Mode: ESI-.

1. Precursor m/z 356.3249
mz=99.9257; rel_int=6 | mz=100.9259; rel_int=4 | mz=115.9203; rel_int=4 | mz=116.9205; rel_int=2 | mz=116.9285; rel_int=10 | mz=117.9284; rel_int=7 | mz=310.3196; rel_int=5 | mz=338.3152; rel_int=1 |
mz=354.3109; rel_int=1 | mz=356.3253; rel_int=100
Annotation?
Tentative composition C22H43O3-. What was isolated is the M+1 isotope of that ion.

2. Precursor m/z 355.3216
mz=309.3166; rel_int=2; ann=C21H41O- | mz=337.3117; rel_int=1; ann=C22H41O2- | mz=355.3221; rel_int=100; ann=C22H43O3- (precursor)
Which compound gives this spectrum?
Ion formula C22H43O3-; adduct and structure open. Class: Fatty Acyls. Estimated probability 1.00.

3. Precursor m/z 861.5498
mz=756.5185; rel_int=11 | mz=757.5227; rel_int=5 | mz=833.5191; rel_int=100; ann=C43H78O13P- | mz=834.5223; rel_int=50 | mz=835.5252; rel_int=16 | mz=836.5301; rel_int=4 | mz=861.5500; rel_int=9; ann=C45H82O13P- (precursor)
Identity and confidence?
A weak lead: PI 36:2, C45H83O13P, [M-H]-. Estimated probability 0.66.

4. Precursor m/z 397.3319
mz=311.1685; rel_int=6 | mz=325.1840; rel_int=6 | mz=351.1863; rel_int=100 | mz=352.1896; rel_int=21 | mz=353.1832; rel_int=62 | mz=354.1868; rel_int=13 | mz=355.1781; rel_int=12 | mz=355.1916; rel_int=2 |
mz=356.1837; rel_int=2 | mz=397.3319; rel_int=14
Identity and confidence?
Ion formula C24H45O4-; adduct and structure open. This scan alone may not settle the call. Some main peaks are unassigned, so the spectrum may be mixed.

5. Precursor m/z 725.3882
mz=78.9589; rel_int=66; ann=O3P- | mz=96.9697; rel_int=16; ann=H2O4P- | mz=127.1130; rel_int=3; ann=C8H15O- | mz=152.9960; rel_int=13; ann=C3H6O5P- | mz=171.1029; rel_int=46; ann=C9H15O3- | mz=223.0012; rel_int=4; ann=C6H8O7P- | mz=241.0121; rel_int=18; ann=C6H10O8P- | mz=255.2330; rel_int=29; ann=C16H31O2- |
mz=307.0960; rel_int=2 | mz=391.2257; rel_int=7; ann=C19H36O6P- | mz=469.1501; rel_int=2 | mz=553.2776; rel_int=6; ann=C25H46O11P- | mz=725.3887; rel_int=100; ann=C34H62O14P- (precursor)
What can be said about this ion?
A weak lead: PI 25:1;O, C34H63O14P, [M-H]-. Estimated probability 0.55.

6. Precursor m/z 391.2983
mz=78.9590; rel_int=32; ann=CClO2- | mz=79.9572; rel_int=26 | mz=96.9601; rel_int=15 | mz=152.9957; rel_int=20 | mz=255.2331; rel_int=100; ann=C16H31O2-
Which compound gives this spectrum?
C22H44ClO3-; most likely C22H44O3 as [M+Cl]-. No structure assigned. Class: Fatty Acyls. This ion alone may not settle the call. Estimated probability 0.81.

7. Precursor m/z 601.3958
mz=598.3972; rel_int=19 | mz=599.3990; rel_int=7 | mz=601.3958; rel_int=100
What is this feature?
Ion formula C32H57O10-; adduct and structure open. This scan alone may not settle the call.

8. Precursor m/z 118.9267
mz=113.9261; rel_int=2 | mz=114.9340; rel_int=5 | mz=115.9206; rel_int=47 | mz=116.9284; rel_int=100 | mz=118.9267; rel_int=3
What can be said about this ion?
Likely inorganic or metal-containing ion. Estimated probability 0.80.

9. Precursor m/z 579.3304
mz=78.9589; rel_int=100; ann=O3P- | mz=125.0973; rel_int=4; ann=C8H13O- | mz=152.9959; rel_int=14; ann=C3H6O5P- | mz=187.0976; rel_int=8; ann=C9H15O4- | mz=255.2332; rel_int=25; ann=C16H31O2- | mz=323.0904; rel_int=3 | mz=391.2267; rel_int=4; ann=C19H36O6P- | mz=579.3308; rel_int=100; ann=C28H52O10P- (precursor)
What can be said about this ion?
Probably PA 25:1;O2, C28H53O10P, as [M-H]-. Estimated probability 0.87.

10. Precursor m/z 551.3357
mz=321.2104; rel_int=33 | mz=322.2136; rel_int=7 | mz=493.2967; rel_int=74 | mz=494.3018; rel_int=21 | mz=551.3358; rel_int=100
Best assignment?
Ion formula C27H52O9P-; adduct and structure open. This scan alone may not settle the call.

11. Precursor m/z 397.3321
mz=87.0087; rel_int=9; ann=C3H3O3- | mz=351.3272; rel_int=13; ann=C23H43O2- | mz=397.3329; rel_int=100; ann=C24H45O4- (precursor)
Annotation?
Ion formula C24H45O4-; adduct and structure open. Class: Fatty Acyls. This scan alone may not settle the call. Estimated probability 0.98.

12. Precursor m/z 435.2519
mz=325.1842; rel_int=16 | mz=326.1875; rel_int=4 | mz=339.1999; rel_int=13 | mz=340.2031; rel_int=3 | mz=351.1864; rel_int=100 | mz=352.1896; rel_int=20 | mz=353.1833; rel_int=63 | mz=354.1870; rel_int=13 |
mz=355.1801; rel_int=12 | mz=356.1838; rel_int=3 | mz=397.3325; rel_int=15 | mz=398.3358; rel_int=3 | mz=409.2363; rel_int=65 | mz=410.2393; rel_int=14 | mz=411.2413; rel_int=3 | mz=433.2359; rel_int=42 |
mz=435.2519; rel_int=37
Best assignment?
Ion formula C21H40O7P-; adduct and structure open. This scan alone may not settle the call. Some main peaks are unassigned, so the spectrum may be mixed.

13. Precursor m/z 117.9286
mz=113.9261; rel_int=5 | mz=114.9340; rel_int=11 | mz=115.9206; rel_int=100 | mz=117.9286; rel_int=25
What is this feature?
Likely inorganic or metal-containing ion. Estimated probability 0.80.

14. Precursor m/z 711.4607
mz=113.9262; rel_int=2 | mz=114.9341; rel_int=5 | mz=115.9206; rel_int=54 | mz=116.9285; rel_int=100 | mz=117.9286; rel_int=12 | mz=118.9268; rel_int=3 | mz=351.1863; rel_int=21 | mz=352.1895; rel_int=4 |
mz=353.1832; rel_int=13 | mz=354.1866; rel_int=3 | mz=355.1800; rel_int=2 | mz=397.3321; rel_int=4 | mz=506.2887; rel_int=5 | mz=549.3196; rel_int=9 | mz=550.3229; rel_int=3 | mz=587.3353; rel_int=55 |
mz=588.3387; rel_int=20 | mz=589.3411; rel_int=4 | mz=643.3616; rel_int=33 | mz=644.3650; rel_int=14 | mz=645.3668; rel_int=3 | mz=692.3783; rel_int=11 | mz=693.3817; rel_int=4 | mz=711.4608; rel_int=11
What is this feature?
Ion formula C39H68O9P-; adduct and structure open. This scan alone may not settle the call. Some main peaks are unassigned, so the spectrum may be mixed.

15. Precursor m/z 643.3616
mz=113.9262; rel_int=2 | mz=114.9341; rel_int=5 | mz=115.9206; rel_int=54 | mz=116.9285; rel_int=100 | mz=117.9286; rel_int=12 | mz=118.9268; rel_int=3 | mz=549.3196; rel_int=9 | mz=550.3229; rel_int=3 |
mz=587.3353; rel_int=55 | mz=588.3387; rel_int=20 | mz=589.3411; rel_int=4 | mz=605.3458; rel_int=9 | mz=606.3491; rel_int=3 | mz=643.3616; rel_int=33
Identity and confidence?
Ion formula C33H56O10P-; adduct and structure open. This scan alone may not settle the call. Some main peaks are unassigned, so the spectrum may be mixed.

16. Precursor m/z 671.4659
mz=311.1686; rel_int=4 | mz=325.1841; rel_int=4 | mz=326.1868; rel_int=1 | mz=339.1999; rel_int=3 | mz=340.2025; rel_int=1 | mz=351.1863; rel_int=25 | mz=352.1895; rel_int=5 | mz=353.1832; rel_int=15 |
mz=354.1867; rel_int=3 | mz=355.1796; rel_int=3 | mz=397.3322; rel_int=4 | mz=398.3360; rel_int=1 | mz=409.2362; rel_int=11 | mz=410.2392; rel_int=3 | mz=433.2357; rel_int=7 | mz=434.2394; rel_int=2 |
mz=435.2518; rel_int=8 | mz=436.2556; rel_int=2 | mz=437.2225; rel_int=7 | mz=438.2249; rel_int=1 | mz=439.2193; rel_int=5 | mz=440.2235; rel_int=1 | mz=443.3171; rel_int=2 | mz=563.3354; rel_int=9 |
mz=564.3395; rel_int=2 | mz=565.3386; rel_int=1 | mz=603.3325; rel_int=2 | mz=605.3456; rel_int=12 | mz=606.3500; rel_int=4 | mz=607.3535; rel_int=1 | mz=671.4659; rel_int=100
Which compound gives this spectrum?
Tentative composition C37H68O8P-.
